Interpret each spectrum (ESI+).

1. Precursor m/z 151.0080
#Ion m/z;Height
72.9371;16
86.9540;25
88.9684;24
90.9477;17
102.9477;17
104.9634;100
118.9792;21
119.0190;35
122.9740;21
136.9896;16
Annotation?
Likely inorganic or metal-containing ion. Retention time: 525 s.

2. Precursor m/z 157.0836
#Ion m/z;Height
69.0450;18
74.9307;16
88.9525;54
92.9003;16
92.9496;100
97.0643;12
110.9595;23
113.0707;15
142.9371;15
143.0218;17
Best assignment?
Tentative composition C6H14NaO3+. The call may need more than this one scan. Retention time: 527 s.

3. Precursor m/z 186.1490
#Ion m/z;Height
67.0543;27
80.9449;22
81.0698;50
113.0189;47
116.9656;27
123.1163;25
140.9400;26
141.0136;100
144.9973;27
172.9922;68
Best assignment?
Ion formula C10H20NO2+; adduct and structure open. Some main peaks are unassigned, so the spectrum may be mixed. Retention time: 526 s.

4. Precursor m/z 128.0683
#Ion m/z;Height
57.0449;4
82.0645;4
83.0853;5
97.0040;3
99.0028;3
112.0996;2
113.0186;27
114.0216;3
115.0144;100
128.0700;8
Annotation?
Ion formula C4H11NNaO2+; adduct and structure open. This ion alone may not settle the call. Some main peaks are unassigned, so the spectrum may be mixed. Retention time: 524 s.

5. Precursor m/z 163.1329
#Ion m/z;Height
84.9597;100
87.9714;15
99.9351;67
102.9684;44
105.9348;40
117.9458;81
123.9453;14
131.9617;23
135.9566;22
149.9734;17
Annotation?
Likely inorganic or metal-containing ion. Retention time: 525 s.

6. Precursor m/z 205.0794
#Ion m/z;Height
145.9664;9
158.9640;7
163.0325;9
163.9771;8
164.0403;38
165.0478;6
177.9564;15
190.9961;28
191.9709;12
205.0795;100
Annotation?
Losses from the precursor: C3H6 to 163.0325. Tentative composition C11H13N2S+. The call may need more than this one scan. Retention time: 525 s.

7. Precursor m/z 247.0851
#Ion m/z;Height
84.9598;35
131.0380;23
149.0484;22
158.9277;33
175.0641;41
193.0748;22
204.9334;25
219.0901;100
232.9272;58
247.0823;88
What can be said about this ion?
Likely calcium adduct ion: CaC9H19O5+. A better scan would help confirm this. Retention time: 525 s.

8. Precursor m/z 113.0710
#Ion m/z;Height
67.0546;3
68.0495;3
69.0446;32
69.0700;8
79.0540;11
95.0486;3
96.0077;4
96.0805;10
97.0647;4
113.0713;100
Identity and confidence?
C5H9N2O+; most likely C5H8N2O as [M+H]+. No structure assigned. Retention time: 524 s.

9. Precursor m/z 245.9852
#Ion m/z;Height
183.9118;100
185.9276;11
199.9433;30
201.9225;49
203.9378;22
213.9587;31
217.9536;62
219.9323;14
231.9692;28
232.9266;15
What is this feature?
Likely inorganic or metal-containing ion. Retention time: 527 s.

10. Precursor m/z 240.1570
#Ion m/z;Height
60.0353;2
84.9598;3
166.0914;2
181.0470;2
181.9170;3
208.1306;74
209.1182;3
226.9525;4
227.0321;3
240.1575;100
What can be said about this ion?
Losses from the precursor: CH4O to 208.1306. Tentative composition C11H23NNaO3+. This ion alone may not settle the call. Retention time: 526 s.

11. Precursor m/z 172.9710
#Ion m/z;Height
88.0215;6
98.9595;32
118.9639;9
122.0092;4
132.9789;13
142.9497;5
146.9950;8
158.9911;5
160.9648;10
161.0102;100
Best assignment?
Likely inorganic or metal-containing ion. Retention time: 525 s.

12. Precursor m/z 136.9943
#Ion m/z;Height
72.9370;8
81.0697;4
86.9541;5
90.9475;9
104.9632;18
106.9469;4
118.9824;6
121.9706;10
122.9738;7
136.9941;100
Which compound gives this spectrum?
Likely inorganic or metal-containing ion. Retention time: 526 s.

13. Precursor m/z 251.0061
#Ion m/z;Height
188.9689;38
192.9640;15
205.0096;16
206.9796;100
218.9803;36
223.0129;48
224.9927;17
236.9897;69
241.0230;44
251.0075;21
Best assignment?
Likely inorganic or metal-containing ion. A better scan would help confirm this. Retention time: 524 s.

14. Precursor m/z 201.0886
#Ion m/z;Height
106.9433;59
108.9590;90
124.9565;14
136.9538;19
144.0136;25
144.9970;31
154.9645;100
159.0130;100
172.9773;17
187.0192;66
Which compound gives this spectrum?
Ion formula C11H14NaO2+; adduct and structure open. This ion alone may not settle the call. Some main peaks are unassigned, so the spectrum may be mixed. Retention time: 527 s.

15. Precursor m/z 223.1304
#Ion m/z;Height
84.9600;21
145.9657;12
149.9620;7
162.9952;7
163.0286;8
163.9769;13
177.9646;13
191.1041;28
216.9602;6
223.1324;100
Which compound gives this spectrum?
Losses from the precursor: CH4O to 191.1041. Retention time: 525 s.

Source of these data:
Species: Mus musculus
MS platform: Q Exactive HF
Sample: material: pancreatic islets
Project: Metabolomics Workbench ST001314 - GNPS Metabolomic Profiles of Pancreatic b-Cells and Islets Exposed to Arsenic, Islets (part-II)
